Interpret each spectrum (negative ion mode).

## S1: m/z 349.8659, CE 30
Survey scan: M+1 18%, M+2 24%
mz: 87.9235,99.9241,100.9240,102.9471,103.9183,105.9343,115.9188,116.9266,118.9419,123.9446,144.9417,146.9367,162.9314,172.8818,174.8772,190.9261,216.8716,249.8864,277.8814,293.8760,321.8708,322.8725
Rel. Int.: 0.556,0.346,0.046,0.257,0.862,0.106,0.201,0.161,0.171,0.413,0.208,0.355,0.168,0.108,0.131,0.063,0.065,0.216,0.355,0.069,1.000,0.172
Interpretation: Reads as inorganic or metal-containing ion. (p = 0.80). Elutes at 15 s.

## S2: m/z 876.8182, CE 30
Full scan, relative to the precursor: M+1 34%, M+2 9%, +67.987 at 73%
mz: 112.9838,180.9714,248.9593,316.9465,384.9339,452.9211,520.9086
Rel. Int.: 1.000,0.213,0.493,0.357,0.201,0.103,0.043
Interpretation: Probably not a sample metabolite as such: salt cluster ion, C13H13O26Na11K-. (p = 0.57). Elutes at 45 s.

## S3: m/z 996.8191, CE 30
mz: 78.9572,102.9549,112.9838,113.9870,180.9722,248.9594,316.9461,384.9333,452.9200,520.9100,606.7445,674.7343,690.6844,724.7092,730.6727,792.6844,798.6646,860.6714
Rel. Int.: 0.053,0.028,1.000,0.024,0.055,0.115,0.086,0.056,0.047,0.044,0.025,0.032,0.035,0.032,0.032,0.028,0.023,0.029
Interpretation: Probably not a sample metabolite as such: salt cluster ion, C15H11O26F6Na12-. (p = 0.84). Elutes at 47 s.

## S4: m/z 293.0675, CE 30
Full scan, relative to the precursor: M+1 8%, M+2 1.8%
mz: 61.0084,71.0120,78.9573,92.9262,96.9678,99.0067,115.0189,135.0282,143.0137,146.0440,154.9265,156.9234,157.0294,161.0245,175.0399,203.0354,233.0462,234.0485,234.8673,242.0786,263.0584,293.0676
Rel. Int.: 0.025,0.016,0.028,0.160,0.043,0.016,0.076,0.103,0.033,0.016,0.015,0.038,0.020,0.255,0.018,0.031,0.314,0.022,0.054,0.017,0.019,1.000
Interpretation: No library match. No confident formula. Mass differences fit C2H4O2 to 233.0462, C5H8O4 to 161.0245. Elutes at 57 s.

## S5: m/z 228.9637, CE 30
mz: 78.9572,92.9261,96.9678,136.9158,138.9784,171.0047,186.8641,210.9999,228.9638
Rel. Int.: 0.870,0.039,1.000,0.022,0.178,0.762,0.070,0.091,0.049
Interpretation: Reads as inorganic or metal-containing ion. (p = 0.80) The spectrum may be mixed. Elutes at 63 s.

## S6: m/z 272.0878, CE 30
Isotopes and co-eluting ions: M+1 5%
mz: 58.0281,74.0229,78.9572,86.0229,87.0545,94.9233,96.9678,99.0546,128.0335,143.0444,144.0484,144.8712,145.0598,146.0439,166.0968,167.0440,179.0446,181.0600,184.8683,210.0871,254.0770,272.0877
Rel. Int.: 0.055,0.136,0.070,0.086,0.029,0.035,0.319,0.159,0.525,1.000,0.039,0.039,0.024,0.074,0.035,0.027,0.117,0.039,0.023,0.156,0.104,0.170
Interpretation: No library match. No confident formula. Mass differences fit H2O to 254.0770, C5H7NO3 to 143.0444. Elutes at 81 s.

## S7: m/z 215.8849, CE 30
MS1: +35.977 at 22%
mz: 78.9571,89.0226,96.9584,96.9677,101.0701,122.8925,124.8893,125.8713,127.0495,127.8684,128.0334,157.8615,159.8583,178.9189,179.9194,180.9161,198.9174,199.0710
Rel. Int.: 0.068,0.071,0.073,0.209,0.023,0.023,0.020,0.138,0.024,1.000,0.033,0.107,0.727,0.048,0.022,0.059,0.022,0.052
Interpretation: Reads as inorganic or metal-containing ion. (p = 0.80). Elutes at 86 s.

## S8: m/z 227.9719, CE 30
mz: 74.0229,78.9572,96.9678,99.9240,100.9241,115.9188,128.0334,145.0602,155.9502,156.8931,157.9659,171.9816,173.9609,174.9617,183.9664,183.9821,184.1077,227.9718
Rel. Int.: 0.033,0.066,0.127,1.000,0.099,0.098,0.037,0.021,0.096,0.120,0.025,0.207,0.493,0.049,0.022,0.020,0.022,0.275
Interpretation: Reads as inorganic or metal-containing ion. (p = 0.65). Elutes at 100 s.

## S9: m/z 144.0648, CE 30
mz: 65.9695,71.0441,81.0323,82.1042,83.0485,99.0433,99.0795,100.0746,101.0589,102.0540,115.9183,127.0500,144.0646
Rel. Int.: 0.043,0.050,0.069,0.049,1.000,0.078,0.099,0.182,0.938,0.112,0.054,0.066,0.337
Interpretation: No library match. No confident formula. Mass differences fit C2H2O to 102.0540, HNCO to 101.0589, CO2 to 100.0746. Elutes at 180 s.

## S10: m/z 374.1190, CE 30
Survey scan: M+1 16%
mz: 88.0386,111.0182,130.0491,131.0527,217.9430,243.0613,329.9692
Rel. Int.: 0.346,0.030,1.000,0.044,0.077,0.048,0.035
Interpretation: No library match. No confident formula. Elutes at 207 s.

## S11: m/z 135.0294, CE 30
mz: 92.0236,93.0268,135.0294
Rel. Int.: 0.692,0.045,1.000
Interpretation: Tentative composition C4H7O5-. A better scan would help confirm this. The spectrum may be mixed. Elutes at 217 s.

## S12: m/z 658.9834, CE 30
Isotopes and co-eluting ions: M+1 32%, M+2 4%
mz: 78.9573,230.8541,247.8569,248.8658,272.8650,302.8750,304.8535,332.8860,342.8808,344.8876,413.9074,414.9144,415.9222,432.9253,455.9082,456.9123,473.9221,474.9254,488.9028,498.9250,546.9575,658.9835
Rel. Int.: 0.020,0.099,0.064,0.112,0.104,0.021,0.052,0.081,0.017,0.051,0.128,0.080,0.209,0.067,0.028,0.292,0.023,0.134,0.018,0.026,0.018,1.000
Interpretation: Reads as inorganic or metal-containing ion. (p = 0.80). Elutes at 251 s.

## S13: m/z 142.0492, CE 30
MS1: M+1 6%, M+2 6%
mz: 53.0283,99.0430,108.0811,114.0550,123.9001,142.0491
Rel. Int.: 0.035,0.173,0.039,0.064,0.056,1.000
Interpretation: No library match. No confident formula. Mass differences fit CO to 114.0550, HNCO to 99.0430. Elutes at 280 s.

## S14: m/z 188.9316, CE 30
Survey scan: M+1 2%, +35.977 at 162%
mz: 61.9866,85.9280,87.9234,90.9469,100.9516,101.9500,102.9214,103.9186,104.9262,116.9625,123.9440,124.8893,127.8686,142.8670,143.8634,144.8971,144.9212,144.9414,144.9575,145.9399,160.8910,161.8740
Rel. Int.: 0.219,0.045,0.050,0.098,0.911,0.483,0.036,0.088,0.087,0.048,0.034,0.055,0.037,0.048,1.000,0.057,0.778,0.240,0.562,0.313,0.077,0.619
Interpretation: Reads as inorganic or metal-containing ion. (p = 0.80). Elutes at 308 s.

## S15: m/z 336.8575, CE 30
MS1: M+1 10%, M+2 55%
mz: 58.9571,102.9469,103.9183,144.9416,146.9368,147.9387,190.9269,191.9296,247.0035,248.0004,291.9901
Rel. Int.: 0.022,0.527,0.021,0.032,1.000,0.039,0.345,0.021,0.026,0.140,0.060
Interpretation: Reads as inorganic or metal-containing ion. (p = 0.80). Elutes at 544 s.

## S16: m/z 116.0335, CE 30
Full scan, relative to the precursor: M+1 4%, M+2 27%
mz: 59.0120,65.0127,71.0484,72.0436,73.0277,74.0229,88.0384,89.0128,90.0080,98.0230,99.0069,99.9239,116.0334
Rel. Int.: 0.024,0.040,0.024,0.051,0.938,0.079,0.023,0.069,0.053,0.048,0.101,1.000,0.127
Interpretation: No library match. No confident formula. Mass differences fit NH3 to 99.0069, HNCO to 73.0277. Elutes at 622 s.

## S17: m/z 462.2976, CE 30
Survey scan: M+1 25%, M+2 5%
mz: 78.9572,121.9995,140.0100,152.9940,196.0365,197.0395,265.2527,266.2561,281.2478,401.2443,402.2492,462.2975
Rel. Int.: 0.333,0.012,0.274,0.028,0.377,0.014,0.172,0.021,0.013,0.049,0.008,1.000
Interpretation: Composition C23H45NO6P-; not identified further. Elutes at 668 s.

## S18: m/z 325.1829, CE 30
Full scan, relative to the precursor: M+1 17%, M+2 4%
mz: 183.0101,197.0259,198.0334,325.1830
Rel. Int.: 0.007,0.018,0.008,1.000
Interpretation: C18H29O3S-; most likely C18H30O3S as [M-H]-. No structure assigned. Likely class: Benzene and substituted derivatives. A better scan would help confirm this. (p = 0.92). Elutes at 688 s.
Annotated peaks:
183.0101: C8H7O3S-
197.0259: C9H9O3S-
325.1830: C18H29O3S- (precursor)

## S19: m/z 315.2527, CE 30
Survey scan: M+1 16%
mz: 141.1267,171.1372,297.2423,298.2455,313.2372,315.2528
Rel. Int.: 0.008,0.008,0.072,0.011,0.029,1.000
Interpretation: Likely 9,10-Dihydroxystearic acid, CCCCCCCCC(O)C(O)CCCCCCCC(=O)O or a close isomer (C18H36O4, [M-H]-). Likely class: Fatty Acyls. (p = 0.81). Elutes at 721 s.
Annotated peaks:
171.1372: C10H19O2-
297.2423: C18H33O3- loss of H2O
315.2528: C18H35O4- (precursor)
Chance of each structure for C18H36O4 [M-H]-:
9,12-dihydroxy stearic acid, CCCCCCC(O)CCC(O)CCCCCCCC(=O)O: 22%
9,10-Dihydroxystearic acid, CCCCCCCCC(O)C(O)CCCCCCCC(=O)O: 14%
7,10-dihydroxyoctadecanoic acid, CCCCCCCCC(O)CCC(O)CCCCCC(=O)O: 9%
9,18-dihydroxyoctadecanoic acid, O=C(O)CCCCCCCC(O)CCCCCCCCCO: 7%
10,11-dihydroxy stearic acid, CCCCCCCC(O)C(O)CCCCCCCCC(=O)O: 5%
other: 43%

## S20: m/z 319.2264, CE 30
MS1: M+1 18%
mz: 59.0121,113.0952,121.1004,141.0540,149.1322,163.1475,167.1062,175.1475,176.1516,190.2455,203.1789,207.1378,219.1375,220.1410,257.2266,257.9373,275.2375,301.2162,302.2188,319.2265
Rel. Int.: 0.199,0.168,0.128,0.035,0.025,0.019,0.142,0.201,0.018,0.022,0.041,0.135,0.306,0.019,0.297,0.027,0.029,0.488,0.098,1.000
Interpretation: A weak lead: FA 20:4;O, C20H32O3, [M-H]-. (p = 0.67). Elutes at 737 s.
Annotated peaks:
141.0540: C7H9O3-
149.1322: C11H17-
167.1062: C10H15O2-
175.1475: C13H19-
203.1789: C15H23-
207.1378: C13H19O2-
219.1375: C14H19O2-
257.2266: C19H29- loss of CH2O3
275.2375: C19H31O- loss of CO2
301.2162: C20H29O2- loss of H2O
319.2265: C20H31O3- (precursor)

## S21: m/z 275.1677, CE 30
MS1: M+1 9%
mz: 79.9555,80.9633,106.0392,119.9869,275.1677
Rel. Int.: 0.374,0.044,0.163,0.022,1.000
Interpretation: Composition C14H27O3S-; not identified further. This ion alone may not settle the call. Elutes at 808 s.

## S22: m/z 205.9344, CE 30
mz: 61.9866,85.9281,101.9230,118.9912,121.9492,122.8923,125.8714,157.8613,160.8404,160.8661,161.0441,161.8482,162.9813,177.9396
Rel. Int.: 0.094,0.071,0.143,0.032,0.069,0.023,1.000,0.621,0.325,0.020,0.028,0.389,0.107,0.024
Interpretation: Reads as inorganic or metal-containing ion. (p = 0.80) The spectrum may be mixed. Elutes at 857 s.

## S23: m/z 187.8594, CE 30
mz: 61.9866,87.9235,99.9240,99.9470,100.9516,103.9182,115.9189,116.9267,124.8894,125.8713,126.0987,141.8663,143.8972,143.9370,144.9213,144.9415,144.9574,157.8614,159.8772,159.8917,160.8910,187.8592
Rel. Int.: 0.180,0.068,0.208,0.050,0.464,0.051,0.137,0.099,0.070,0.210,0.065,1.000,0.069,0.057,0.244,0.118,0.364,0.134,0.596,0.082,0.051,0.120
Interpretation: Reads as inorganic or metal-containing ion. (p = 0.80) The spectrum may be mixed. Elutes at 886 s.

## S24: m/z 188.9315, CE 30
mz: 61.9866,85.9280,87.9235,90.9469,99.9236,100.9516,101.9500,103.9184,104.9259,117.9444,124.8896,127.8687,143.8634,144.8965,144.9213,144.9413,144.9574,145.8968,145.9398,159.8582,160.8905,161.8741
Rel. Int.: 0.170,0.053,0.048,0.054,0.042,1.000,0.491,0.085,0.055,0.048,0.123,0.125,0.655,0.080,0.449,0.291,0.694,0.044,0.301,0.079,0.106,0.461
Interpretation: Reads as inorganic or metal-containing ion. (p = 0.80) The spectrum may be mixed. Elutes at 890 s.

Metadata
Organism: Homo sapiens
Treatment: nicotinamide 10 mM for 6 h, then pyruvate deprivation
Method: negative mode, HSS T3 reversed phase
Time: 72 h pyruvate deprivation
Genotype: SIRT3 knockdown (shSIRT3)
Material: colorectal cancer cells
Strain: RKO
Study: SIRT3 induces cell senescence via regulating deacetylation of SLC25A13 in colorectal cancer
